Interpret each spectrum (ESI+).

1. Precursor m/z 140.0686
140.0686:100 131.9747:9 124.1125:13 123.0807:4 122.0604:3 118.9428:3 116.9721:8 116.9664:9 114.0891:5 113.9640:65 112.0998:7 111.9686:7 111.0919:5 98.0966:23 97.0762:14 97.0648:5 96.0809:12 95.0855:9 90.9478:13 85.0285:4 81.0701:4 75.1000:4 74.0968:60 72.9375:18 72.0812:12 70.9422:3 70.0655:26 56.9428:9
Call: By mass alone: 72.0812 C4H10N+, 70.0655 C4H8N+. RT 3.4 min.

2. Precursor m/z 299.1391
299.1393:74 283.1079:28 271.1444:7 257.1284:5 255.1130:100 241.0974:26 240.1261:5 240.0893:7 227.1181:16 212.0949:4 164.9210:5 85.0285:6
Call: C17H19N2O3+; most likely C17H18N2O3 as [M+H]+. No structure assigned. RT 3.3 min.
Possible structures for C17H18N2O3 [M+H]+ (probability): COc1c2c(cc3c(C)cc(=O)n(C)c13)c(C)cc(=O)n2C (0.24); CCc1cc(=O)n(C)c2c3c4c(cc12)C(C)=CC(O)N4CO3 (0.04); none of these (0.72)
Annotated peaks: 85.0285 C4H5O2+; 227.1181 C14H15N2O+ (loss of C3H4O2); 241.0974 C14H13N2O2+ (loss of C3H6O); 255.1130 C15H15N2O2+ (loss of C2H4O); 257.1284 C15H17N2O2+ (loss of C2H2O); 271.1444 C16H19N2O2+ (loss of CO); 283.1079 C16H15N2O3+ (loss of CH4); 299.1393 precursor

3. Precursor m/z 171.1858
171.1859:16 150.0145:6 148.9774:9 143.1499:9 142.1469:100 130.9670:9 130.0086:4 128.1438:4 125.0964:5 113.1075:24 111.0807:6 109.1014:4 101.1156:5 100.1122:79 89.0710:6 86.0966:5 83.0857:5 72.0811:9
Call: C10H23N2+; most likely C10H22N2 as [M+H]+. No structure assigned. RT 3.3 min.
Possible structures for C10H22N2 [M+H]+ (probability): N,N,N',N'-tetraethylethene-1,2-diamine, CCN(C=CN(CC)CC)CC (0.17); none of these (0.83)
Annotated peaks: 72.0811 C4H10N+ (loss of C6H13N); 83.0857 C6H11+ (loss of C4H12N2); 86.0966 C5H12N+ (loss of C5H11N); 100.1122 C6H14N+ (loss of C4H9N); 113.1075 C6H13N2+ (loss of C4H10); 128.1438 C8H18N+ (loss of C2H5N); 171.1859 precursor

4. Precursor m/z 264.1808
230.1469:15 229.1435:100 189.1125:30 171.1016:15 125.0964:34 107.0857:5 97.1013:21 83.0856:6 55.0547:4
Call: [M+NH4]+ of C12H22O5; a weak lead is 9-(3-hydroxypropoxy)-9-oxononanoic acid, O=C(O)CCCCCCCC(=O)OCCCO or something close to it. RT 3.3 min.
Possible structures for C12H22O5 [M+NH4]+ (probability): 9-(3-hydroxypropoxy)-9-oxononanoic acid, O=C(O)CCCCCCCC(=O)OCCCO (0.31); 9-(2-hydroxypropoxy)-9-oxononanoic acid, CC(O)COC(=O)CCCCCCCC(=O)O (0.19); none of these (0.50)
Annotated peaks: 55.0547 C4H7+; 83.0856 C6H11+; 97.1013 C7H13+; 107.0857 C8H11+; 125.0964 C8H13O+; 171.1016 C9H15O3+ (loss of C3H11NO2); 189.1125 C9H17O4+ (loss of C3H9NO); 229.1435 C12H21O4+ (loss of H2O + NH3)

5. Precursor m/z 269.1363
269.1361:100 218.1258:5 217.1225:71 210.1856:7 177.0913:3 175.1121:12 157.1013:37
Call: Composition C12H22NaO5+; not identified further. This ion alone may not settle the call. RT 3.3 min.

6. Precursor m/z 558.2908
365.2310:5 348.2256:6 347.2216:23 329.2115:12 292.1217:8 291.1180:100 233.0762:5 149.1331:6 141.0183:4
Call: C27H44NO11+; most likely C27H40O11 as [M+NH4]+. No structure assigned. Likely class: Steroids and steroid derivatives. This scan alone may not settle the call. RT 3.3 min.
Possible structures for C27H40O11 [M+NH4]+ (probability): CC12CCC(OC3OC(C(=O)O)C(O)C(O)C3O)CC1CCC1C2C(=O)CC2(C)C1CCC2(O)C(=O)CO (0.34); CC12CCC(O)CC1CCC1C2C(=O)CC2(C)C1CCC2(O)C(=O)COC1OC(C(=O)O)C(O)C(O)C1O (0.19); Tetrahydroaldosterone-3-glucuronide, CC12CCC(OC3OC(C(=O)O)C(O)C(O)C3O)CC1CCC1C2C2CC3(C(O)O2)C(C(=O)CO)CCC13 (0.03); none of these (0.44)
Annotated peaks: 141.0183 C6H5O4+; 149.1331 C11H17+; 291.1180 C23H15+; 329.2115 C21H29O3+; 347.2216 C21H31O4+

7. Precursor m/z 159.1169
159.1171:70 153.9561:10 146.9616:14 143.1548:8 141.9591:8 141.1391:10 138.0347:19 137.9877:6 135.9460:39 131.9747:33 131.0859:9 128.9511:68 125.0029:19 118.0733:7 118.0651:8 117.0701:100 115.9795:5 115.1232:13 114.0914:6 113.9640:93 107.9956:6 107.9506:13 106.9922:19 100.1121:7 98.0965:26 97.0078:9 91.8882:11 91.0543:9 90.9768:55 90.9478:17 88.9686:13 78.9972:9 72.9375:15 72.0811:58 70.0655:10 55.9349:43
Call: Losses from the precursor: C3H6 to 117.0701. By mass alone: 131.0859 C10H11+, 117.0701 C9H9+, 91.0543 C7H7+. RT 3.4 min.

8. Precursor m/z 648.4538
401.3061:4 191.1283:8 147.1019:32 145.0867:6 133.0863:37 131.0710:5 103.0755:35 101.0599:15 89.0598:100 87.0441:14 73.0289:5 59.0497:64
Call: C30H66NO13+; most likely C30H62O13 as [M+NH4]+. No structure assigned. Likely class: Organooxygen compounds. RT 3.5 min.
Annotated peaks: 59.0497 C3H7O+; 73.0289 C3H5O2+; 87.0441 C4H7O2+; 89.0598 C4H9O2+; 101.0599 C5H9O2+; 103.0755 C5H11O2+; 131.0710 C6H11O3+; 133.0863 C6H13O3+; 145.0867 C7H13O3+; 147.1019 C7H15O3+; 191.1283 C9H19O4+

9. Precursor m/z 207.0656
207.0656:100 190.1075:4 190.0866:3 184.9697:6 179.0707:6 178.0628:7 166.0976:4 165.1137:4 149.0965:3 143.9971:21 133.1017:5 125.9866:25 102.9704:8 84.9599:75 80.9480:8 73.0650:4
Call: Reads as calcium adduct ion (CaC5H15N2O4+). RT 3.3 min.

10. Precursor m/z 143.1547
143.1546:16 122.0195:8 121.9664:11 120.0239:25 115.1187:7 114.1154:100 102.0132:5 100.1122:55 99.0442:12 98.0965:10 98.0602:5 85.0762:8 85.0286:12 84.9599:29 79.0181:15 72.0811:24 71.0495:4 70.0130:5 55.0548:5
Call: C8H19N2+; most likely C8H18N2 as [M+H]+. No structure assigned. RT 3.3 min.
Annotated peaks: 55.0548 C4H7+ (loss of C4H12N2); 72.0811 C4H10N+ (loss of C4H9N); 85.0762 C4H9N2+ (loss of C4H10); 98.0965 C6H12N+ (loss of C2H7N); 100.1122 C6H14N+ (loss of C2H5N); 143.1546 precursor

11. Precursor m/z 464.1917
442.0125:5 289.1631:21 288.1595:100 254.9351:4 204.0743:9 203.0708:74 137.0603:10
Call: C23H30NO9+; most likely C23H29NO9 as [M+H]+. No structure assigned. Likely class: Organooxygen compounds. This scan alone may not settle the call. RT 3.4 min.
Possible structures for C23H29NO9 [M+H]+ (probability): COc1cc(C=CC=CC(=O)N2CCCCC2)ccc1OC1OC(C(=O)O)C(O)C(O)C1O (in silico) (0.19); COc1ccc(C=CC=CC(=O)N2CCCCC2)cc1OC1OC(C(=O)O)C(O)C(O)C1O (in silico) (0.03); none of these (0.78)
Annotated peaks: 137.0603 C8H9O2+; 203.0708 C12H11O3+; 288.1595 C17H22NO3+

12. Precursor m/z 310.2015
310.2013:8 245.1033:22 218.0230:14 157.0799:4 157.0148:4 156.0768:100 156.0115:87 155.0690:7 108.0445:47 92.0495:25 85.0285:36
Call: Composition C17H28NO4+; not identified further. This scan alone may not settle the call. RT 3.4 min.

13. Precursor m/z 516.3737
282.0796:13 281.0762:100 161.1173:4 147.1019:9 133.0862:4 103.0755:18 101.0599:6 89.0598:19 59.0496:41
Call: Best ion formula, uncertain: C24H54NO10+. This scan alone may not settle the call. RT 3.5 min.

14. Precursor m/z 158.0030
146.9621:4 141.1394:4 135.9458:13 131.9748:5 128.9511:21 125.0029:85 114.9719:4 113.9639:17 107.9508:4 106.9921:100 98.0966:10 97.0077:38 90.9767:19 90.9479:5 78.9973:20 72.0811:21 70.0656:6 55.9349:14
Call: Likely inorganic or metal-containing ion. This scan alone may not settle the call. RT 3.3 min.

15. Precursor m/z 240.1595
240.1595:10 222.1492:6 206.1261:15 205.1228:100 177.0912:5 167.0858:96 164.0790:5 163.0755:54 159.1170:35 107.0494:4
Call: [M+NH4]+ of C13H18O3, probably 2-Hydroxyibuprofen, CC(C(=O)O)c1ccc(CC(C)(C)O)cc1. Likely class: Phenylpropanoic acids. RT 3.4 min.
Possible structures for C13H18O3 [M+NH4]+ (probability): 2-Hydroxyibuprofen, CC(C(=O)O)c1ccc(CC(C)(C)O)cc1 (0.81); 1-Hydroxyibuprofen, CC(C(=O)O)c1ccc(C(O)C(C)C)cc1 (0.03); none of these (0.16)
Annotated peaks: 107.0494 C7H7O+; 159.1170 C12H15+ (loss of CH7NO3); 163.0755 C10H11O2+ from *Cc1ccc(C(C)C(=O)O)cc1; 177.0912 C11H13O2+ (loss of C2H9NO); 205.1228 C13H17O2+ (loss of H2O + NH3); 222.1492 C13H20NO2+ (loss of H2O); 240.1595 precursor

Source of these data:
Species: Homo sapiens
Mass spectrometer: Q Exactive
Study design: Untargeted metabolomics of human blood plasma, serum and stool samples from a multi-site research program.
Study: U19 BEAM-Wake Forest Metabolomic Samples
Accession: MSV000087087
